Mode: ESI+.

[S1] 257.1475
'88.0118','3'
'107.0507','20'
'140.0682','100' <C5H11NNaO2+>
'141.0732','11'
'234.9542','3'
'257.1486','4' <precursor>
Annotation: Composition C10H22N2NaO4+; not identified further. A better scan would help confirm this. Retention 2.9 min.

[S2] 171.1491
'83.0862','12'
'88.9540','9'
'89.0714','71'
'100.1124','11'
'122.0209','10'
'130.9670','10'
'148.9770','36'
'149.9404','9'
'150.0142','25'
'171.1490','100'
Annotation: C9H19N2O+; most likely C9H18N2O as [M+H]+. No structure assigned. Retention 3.8 min.

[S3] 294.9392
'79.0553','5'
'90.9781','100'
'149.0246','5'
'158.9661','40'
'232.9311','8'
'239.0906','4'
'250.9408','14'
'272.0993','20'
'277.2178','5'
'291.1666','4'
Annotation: Reads as inorganic or metal-containing ion. Retention 4.8 min.

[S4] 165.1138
'83.0610','17' <C4H7N2+ (loss of C4H6N2)>
'84.9602','72'
'102.9707','17'
'107.0606','33' <C6H7N2+ (loss of C2H6N2)>
'120.9824','8'
'124.0870','100' <C6H10N3+ (loss of C2H3N)>
'125.0835','9' <C5H9N4+ (loss of C3H4)>
'148.0867','41' <C8H10N3+ (loss of NH3)>
'149.0253','18'
'165.1136','34' <precursor>
Annotation: Ion formula probably C8H13N4+. Retention 5.2 min.

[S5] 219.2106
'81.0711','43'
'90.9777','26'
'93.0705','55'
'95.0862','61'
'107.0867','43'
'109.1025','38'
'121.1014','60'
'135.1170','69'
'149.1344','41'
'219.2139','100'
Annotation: Ranked ion formulas (unconfirmed): C16H27+, score 0.57. Assuming C16H27+: fragments: 135.1170 C10H15+, 121.1014 C9H13+, 109.1025 C8H13+, 107.0867 C8H11+, 95.0862 C7H11+, 93.0705 C7H9+, 81.0711 C6H9+. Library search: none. Retention 5.2 min.

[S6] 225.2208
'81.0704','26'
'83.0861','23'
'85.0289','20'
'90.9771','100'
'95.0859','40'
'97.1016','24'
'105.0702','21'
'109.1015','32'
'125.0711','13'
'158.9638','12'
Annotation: C15H29O+; most likely C15H28O as [M+H]+. No structure assigned. Retention 5.2 min.

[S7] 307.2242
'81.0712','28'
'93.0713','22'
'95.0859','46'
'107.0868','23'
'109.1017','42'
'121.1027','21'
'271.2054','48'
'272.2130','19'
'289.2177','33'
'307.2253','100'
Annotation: C17H32NaO3+; most likely C17H32O3 as [M+Na]+. No structure assigned. Retention 5.4 min.

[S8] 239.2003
'81.0705','51' <C6H9+>
'83.0861','55' <C6H11+>
'85.0289','52' <C4H5O2+>
'95.0859','58' <C7H11+>
'97.1016','45' <C7H13+>
'105.0338','100'
'109.1014','40' <C8H13+>
'113.0599','29' <C6H9O2+>
'163.1481','29' <C12H19+ (loss of C3H8O2)>
'239.2002','93' <precursor>
Annotation: Composition C15H27O2+; not identified further. Retention 5.5 min.

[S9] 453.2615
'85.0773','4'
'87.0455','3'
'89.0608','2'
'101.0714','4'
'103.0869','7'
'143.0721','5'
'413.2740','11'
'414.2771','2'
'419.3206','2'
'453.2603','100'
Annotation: Low-mass fragments fit 103.0869 C4H11N2O+, 101.0714 C4H9N2O+. No formula scored well. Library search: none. Retention 5.6 min.

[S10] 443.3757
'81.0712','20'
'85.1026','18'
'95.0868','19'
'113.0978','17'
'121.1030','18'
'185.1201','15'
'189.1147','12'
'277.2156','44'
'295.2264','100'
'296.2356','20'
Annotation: No formula scored well. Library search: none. Retention 5.7 min.

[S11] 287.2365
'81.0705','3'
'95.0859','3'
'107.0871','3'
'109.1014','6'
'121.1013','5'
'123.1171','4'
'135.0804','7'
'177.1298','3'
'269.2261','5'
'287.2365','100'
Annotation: Composition C20H31O+; not identified further. Retention 5.8 min.

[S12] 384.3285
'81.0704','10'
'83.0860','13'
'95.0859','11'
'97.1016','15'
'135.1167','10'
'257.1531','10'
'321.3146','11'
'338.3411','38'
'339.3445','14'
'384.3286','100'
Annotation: Low-mass fragments fit 97.1016 C7H13+, 95.0859 C7H11+, 83.0860 C6H11+, 81.0704 C6H9+. No formula scored well. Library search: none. Retention 5.8 min.

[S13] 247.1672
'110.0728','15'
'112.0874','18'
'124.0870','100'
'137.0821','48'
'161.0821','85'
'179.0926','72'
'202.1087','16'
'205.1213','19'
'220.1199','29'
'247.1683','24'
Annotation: Possibly a dimer of the ion at 124.0870. Mass differences fit C3H6 to 205.1213. Low-mass fragments fit 124.0870 C6H10N3+, 112.0874 C5H10N3+. No formula scored well. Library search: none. Retention 6.0 min.

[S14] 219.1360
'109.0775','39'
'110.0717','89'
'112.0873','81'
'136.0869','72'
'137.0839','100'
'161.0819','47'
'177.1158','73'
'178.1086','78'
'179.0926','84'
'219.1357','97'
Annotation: Composition C10H15N6+; not identified further. Retention 6.5 min.

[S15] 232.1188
'83.0610','55' <C4H7N2+>
'110.0715','48' <C5H8N3+>
'148.0887','50'
'149.0840','42' <C9H11NO+•>
'150.0661','100' <C7H8N3O+ (loss of C4H6N2)>
'150.1045','47'
'151.0996','54' <C9H13NO+•>
'175.0977','38' <C9H11N4+ (loss of C2H3NO)>
'190.1113','43'
'232.1190','55' <precursor>
Annotation: Ion formula probably C11H14N5O+. This spectrum alone may not be enough to confirm it. Retention 6.5 min.

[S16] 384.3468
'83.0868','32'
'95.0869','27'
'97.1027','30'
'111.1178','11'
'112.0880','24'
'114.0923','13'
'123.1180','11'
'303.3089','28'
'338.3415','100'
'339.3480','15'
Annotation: C23H46NO3+; most likely C23H45NO3 as [M+H]+. No structure assigned. Retention 6.8 min.

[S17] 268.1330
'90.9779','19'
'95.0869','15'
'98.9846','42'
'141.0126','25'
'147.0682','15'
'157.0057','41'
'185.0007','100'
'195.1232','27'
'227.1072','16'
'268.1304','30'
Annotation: No formula scored well. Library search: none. Retention 7.4 min.

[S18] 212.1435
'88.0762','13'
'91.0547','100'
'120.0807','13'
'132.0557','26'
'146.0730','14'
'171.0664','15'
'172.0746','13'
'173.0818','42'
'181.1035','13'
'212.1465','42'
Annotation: [M+H]+ of C15H17N, probably dibemethine, CN(Cc1ccccc1)Cc1ccccc1. Retention 7.5 min.

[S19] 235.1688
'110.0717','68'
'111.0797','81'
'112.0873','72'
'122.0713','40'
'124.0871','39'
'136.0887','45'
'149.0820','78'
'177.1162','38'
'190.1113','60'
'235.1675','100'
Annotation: Mass differences fit C2H7N to 190.1113. Low-mass fragments fit 112.0873 C5H10N3+, 110.0717 C5H8N3+. Commonly read as 110.0717 (histidine immonium), though other structures fit. No formula scored well. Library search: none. Retention 7.5 min.

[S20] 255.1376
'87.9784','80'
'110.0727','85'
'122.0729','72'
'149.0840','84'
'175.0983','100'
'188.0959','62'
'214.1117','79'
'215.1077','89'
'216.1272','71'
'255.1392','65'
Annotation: No formula scored well. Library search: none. Retention 7.6 min.

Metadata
Source given for the study: drinking fountain
MS platform: Q Exactive
Preparation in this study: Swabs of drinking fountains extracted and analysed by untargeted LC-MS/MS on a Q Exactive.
Setting: public drinking fountain
Material: drinking fountain swab
Title: Wide MS Course Human Habitat Group 5
Accession: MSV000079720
